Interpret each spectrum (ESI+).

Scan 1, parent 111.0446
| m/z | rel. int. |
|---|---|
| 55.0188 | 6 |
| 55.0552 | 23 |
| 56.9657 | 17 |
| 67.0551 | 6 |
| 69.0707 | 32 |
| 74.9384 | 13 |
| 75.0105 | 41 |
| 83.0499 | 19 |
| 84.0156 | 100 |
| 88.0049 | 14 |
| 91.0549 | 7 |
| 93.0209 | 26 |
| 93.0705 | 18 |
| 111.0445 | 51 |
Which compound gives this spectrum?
Best ion formula, uncertain: C6H7O2+. A better scan would help confirm this. Much of the strong signal is not assigned to this ion. It comes off at 1.1 min.

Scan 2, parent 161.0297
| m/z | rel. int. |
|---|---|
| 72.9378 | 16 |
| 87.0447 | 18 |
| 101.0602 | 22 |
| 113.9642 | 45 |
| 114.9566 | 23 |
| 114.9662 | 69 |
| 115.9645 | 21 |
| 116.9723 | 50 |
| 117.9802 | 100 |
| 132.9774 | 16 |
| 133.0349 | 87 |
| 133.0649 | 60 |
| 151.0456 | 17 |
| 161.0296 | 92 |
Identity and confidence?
Neutral losses: CO to 133.0349. It comes off at 1.2 min.

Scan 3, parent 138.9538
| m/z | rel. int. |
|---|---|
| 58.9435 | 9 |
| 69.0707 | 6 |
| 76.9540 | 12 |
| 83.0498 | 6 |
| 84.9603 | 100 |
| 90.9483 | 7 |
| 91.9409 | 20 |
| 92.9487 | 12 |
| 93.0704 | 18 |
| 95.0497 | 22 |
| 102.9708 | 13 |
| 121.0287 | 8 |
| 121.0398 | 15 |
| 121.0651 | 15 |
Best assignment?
Neutral losses: CH2O2 to 92.9487. It comes off at 1.1 min.

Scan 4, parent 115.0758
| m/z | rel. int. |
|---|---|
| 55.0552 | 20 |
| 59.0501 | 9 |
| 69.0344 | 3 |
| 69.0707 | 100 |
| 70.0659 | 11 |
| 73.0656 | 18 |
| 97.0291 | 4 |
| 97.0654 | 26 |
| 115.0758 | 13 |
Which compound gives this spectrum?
Neutral losses: H2O to 97.0654, C2H2O to 73.0656, CH2O2 to 69.0707, C2H4O2 to 55.0552. By mass alone: 97.0654 C6H9O+, 73.0656 C4H9O+, 70.0659 C4H8N+, 69.0707 C5H9+, 59.0501 C3H7O+, 55.0552 C4H7+. It comes off at 1.2 min.

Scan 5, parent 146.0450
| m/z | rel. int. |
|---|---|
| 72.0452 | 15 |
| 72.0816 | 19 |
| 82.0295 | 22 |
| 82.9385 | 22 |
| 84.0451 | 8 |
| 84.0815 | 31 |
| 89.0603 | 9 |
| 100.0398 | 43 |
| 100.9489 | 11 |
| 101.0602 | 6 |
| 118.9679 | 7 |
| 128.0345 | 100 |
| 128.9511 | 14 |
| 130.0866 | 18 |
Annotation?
Likely formula C5H7NO4 ([M+H]+, ion C5H8NO4+). Confidence 0.79. It comes off at 1.2 min.
Peak formulas, by exact mass: m/z 128.0345 C5H6NO3+ loss of H2O | m/z 100.0398 C4H6NO2+ loss of CH2O2 | m/z 84.0451 C4H6NO+ loss of CH2O3 | m/z 82.0295 C4H4NO+ loss of CH2O2 + H2O | m/z 72.0452 C3H6NO+ loss of C2H2O3

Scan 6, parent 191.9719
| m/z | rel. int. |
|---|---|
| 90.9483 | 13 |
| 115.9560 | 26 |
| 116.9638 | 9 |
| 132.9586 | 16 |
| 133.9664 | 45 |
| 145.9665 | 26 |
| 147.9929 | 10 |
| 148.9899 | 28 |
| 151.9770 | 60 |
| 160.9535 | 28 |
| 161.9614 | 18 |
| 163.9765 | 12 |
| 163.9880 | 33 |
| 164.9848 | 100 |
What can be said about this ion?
Likely inorganic or metal-containing ion. Confidence 0.80. It comes off at 1.2 min.

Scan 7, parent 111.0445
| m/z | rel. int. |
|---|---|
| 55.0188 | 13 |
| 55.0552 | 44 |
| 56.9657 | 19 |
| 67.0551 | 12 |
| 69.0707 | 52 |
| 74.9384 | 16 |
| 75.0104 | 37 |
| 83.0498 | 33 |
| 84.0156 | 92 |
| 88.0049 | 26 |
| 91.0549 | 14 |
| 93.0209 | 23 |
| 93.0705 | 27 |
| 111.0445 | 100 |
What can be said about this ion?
Best ion formula, uncertain: C6H7O2+. A better scan would help confirm this. Much of the strong signal is not assigned to this ion. It comes off at 1.5 min.

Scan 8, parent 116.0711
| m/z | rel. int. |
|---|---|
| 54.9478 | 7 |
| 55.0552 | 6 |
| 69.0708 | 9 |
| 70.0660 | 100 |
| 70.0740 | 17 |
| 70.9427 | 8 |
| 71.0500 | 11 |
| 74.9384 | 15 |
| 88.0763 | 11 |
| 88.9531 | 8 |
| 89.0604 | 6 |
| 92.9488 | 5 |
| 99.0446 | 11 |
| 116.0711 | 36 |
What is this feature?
Likely formula C5H9NO2 ([M+H]+, ion C5H10NO2+). Confidence 0.83. It comes off at 1.2 min.
Peak formulas, by exact mass: m/z 116.0711 C5H10NO2+ precursor | m/z 99.0446 C5H7O2+ loss of NH3 | m/z 89.0604 C4H9O2+ loss of HCN | m/z 88.0763 C4H10NO+ loss of CO | m/z 71.0500 C4H7O+ loss of CH3NO | m/z 70.0660 C4H8N+ loss of CH2O2 | m/z 55.0552 C4H7+ loss of CH3NO2

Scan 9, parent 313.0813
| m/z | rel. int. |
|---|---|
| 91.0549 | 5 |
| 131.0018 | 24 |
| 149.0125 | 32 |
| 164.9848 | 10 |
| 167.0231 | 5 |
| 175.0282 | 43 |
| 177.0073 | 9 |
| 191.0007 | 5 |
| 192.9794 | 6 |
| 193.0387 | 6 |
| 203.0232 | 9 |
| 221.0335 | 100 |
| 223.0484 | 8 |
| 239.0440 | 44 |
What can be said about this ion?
Likely metal adduct ion. A better scan would help confirm this. Confidence 0.81. It comes off at 1.4 min.

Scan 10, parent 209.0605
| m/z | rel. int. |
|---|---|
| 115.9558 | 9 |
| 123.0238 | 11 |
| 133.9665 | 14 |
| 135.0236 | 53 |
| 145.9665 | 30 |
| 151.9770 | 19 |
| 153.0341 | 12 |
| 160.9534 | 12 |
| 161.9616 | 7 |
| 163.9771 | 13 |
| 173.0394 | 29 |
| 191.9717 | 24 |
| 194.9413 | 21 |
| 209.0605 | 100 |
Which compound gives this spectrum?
Neutral losses: 2 H2O to 173.0394. Candidate ion formulas, none certain: C6H13N2O4S+, score 0.28. It comes off at 1.2 min.

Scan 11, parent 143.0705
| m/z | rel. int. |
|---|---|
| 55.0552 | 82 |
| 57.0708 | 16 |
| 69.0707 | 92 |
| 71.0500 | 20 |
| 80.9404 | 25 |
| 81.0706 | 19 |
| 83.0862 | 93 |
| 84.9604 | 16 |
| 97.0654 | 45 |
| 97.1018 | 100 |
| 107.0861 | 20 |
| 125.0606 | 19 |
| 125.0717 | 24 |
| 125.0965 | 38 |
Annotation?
Likely formula C7H10O3 ([M+H]+, ion C7H11O3+). Confidence 0.76. It comes off at 1.1 min.
Peak formulas, by exact mass: m/z 125.0606 C7H9O2+ loss of H2O | m/z 97.0654 C6H9O+ loss of CH2O2 | m/z 81.0706 C6H9+ loss of CH2O3 | m/z 71.0500 C4H7O+ loss of C3H4O2 | m/z 69.0707 C5H9+ loss of C2H2O3 | m/z 57.0708 C4H9+ loss of C3H2O3 | m/z 55.0552 C4H7+ loss of C3H4O3

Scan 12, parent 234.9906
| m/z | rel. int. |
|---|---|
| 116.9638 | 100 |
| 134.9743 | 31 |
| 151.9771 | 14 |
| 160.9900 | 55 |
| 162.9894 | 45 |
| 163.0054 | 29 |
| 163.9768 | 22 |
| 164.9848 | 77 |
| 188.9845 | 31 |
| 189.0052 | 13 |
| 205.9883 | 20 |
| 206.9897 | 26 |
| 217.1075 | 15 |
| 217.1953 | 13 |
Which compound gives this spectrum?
Likely iron adduct ion: FeC6H11O6+. Confidence 0.88. It comes off at 1.4 min.

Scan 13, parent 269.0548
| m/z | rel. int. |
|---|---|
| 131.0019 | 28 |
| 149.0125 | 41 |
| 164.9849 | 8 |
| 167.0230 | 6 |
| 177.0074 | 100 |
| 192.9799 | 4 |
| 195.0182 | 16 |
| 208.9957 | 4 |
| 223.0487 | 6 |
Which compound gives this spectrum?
Likely metal adduct ion. Confidence 0.77. It comes off at 1.3 min.

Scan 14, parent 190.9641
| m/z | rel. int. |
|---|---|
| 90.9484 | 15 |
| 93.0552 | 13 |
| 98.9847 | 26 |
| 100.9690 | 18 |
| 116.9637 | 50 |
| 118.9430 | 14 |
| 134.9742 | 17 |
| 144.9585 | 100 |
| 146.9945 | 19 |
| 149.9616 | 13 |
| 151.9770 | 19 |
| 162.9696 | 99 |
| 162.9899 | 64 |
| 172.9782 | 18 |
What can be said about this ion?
Likely inorganic or metal-containing ion. Confidence 0.80. It comes off at 1.4 min.

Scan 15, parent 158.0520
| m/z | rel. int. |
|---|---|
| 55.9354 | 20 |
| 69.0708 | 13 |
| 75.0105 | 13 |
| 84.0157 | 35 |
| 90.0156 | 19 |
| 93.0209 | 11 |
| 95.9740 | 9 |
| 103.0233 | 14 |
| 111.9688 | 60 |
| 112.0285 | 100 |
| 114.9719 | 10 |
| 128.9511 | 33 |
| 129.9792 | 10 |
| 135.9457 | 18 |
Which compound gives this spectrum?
No confident match or formula. It comes off at 1.5 min.

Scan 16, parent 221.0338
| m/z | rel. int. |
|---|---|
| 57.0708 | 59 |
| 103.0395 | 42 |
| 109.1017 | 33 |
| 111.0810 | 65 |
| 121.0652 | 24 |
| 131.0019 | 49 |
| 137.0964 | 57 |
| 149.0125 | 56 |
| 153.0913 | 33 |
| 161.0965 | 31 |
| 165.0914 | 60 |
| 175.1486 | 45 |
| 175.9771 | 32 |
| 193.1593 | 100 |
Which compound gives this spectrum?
Neutral losses: C2H7N to 175.9771. By mass alone: 103.0395 C4H7O3+, 57.0708 C4H9+. It comes off at 1.4 min.

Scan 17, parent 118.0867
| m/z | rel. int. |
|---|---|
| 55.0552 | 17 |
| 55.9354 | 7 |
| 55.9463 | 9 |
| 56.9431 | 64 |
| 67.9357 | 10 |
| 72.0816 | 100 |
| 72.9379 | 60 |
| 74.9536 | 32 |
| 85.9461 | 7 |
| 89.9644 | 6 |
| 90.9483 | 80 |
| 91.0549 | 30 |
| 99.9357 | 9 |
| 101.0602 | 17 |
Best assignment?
The ion is C5H12NO2+. Much of the strong signal is not assigned to this ion. It comes off at 1.1 min.

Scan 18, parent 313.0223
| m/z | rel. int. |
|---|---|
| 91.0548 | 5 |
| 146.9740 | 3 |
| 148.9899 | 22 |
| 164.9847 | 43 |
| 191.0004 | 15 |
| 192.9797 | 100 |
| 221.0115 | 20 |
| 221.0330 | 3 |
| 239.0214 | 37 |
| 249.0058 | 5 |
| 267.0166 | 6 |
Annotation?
Neutral losses: C2H2O3 to 239.0214. Candidate ion formulas, none certain: C12H10ClN2O6+, score 0.28. It comes off at 1.3 min.

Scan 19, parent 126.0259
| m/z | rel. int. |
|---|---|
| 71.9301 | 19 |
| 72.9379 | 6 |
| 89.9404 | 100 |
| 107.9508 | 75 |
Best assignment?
Likely inorganic or metal-containing ion. Confidence 0.80. It comes off at 1.2 min.

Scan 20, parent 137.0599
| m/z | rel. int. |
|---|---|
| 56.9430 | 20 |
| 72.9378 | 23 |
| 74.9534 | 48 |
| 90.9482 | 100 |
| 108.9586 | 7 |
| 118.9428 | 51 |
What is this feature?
Likely inorganic or metal-containing ion. Confidence 0.80. It comes off at 1.5 min.

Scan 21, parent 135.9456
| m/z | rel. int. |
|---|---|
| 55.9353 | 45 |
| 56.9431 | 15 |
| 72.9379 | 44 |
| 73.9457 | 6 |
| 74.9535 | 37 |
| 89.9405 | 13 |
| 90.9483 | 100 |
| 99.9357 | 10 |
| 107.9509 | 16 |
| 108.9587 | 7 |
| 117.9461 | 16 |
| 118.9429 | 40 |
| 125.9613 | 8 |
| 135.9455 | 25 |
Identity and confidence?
Likely inorganic or metal-containing ion. Confidence 0.80. It comes off at 1.1 min.

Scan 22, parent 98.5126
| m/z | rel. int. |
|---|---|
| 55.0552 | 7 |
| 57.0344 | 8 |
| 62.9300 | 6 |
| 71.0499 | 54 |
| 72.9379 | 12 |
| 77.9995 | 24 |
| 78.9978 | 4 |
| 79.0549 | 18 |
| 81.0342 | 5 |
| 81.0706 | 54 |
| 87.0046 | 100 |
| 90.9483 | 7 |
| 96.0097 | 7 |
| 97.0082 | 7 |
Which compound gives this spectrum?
No annotation. It comes off at 1.5 min.

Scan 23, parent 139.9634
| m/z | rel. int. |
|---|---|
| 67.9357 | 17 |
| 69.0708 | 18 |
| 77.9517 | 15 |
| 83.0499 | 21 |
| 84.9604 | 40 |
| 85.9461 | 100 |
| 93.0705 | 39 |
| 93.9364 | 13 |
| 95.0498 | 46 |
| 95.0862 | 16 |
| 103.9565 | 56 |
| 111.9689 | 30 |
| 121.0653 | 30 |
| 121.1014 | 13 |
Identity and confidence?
Neutral losses: CO to 111.9689. It comes off at 1.5 min.

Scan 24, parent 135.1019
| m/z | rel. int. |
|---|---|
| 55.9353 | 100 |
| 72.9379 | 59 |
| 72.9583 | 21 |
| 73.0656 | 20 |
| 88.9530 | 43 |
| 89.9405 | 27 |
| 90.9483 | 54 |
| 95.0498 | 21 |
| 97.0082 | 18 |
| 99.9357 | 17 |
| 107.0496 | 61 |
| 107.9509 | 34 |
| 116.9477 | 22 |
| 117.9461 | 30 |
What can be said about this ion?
Likely formula C6H14O3 ([M+H]+, ion C6H15O3+). Much of the strong signal is not assigned to this ion. It comes off at 1.3 min.

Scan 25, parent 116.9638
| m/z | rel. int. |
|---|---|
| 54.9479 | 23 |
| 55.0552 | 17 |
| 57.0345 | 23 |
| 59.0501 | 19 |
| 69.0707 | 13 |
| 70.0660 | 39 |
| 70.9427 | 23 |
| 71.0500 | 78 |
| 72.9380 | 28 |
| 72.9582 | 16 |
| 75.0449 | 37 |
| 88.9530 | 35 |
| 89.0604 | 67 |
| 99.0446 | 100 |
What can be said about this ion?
Not annotated. It comes off at 1.4 min.

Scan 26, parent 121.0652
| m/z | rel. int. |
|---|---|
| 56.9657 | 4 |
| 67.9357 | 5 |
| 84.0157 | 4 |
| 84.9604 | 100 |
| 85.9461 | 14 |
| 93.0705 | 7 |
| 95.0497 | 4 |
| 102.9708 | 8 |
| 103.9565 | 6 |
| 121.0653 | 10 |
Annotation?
The ion is C8H9O+. May be an in-source fragment. Much of the strong signal is not assigned to this ion. It comes off at 1.4 min.

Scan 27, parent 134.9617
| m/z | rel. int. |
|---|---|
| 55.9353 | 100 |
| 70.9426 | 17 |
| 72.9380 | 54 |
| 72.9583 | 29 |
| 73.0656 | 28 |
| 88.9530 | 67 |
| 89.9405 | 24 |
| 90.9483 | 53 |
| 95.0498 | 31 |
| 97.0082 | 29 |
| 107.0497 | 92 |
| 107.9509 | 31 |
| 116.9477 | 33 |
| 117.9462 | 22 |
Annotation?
Likely iron adduct ion: FeCH5NO3+. Confidence 0.97. It comes off at 1.3 min.

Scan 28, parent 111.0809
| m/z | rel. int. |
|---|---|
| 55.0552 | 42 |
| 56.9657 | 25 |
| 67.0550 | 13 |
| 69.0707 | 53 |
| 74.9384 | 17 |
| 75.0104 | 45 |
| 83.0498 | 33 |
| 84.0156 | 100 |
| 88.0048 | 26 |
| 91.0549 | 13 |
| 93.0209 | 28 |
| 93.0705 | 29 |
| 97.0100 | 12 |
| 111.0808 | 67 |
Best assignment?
Likely formula C7H10O ([M+H]+, ion C7H11O+). It comes off at 1.5 min.

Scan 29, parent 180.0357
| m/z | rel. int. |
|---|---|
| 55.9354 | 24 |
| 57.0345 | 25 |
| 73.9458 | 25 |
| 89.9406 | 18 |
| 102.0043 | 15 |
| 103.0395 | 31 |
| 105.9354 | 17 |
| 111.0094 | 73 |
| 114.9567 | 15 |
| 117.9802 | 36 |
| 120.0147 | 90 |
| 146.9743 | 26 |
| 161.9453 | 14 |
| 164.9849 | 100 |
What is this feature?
Neutral losses: C2H4O2 to 120.0147. It comes off at 1.3 min.

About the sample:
Organism: Mus musculus
Acquired on: Q-Exactive
Study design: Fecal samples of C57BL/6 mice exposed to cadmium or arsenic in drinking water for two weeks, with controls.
This injection: medium: drinking water; method: nanoLC Q-Exactive positive DDA; material: feces; time: 2 weeks exposure; strain: C57BL/6
Project: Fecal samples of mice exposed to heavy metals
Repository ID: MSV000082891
